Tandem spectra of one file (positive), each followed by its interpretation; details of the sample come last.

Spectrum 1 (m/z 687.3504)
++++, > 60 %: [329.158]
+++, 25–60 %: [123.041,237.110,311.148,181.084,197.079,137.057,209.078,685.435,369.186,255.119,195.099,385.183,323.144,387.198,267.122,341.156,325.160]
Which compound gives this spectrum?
Formula candidates: C32H56NaO14+, score 0.09. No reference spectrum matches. Elutes at 778 s.

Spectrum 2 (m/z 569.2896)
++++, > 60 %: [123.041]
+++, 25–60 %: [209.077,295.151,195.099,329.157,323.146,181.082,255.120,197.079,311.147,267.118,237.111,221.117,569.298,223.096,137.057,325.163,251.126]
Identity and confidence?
Formula candidates: C27H46NaO11+, score 0.11. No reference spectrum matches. Elutes at 750 s.

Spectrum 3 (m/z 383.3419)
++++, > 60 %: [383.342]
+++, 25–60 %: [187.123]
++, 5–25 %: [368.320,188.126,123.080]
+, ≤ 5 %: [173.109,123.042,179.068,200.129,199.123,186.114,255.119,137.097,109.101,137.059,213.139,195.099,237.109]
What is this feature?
Small ions: 109.101 C8H13+. Formula candidates: C26H43N2+, score 0.10. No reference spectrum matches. Elutes at 641 s.

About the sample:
Source: Homo sapiens
Acquired on: maXis
Study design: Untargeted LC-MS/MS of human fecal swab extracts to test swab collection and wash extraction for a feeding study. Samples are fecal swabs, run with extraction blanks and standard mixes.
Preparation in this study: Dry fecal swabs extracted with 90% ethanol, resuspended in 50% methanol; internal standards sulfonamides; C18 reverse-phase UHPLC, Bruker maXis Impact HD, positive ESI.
Run details: material: feces (swab extract); method: C18 RP-UHPLC, positive ESI, Bruker maXis Impact HD; extract: 90% ethanol, resuspended in 50% methanol
Project: feeding study
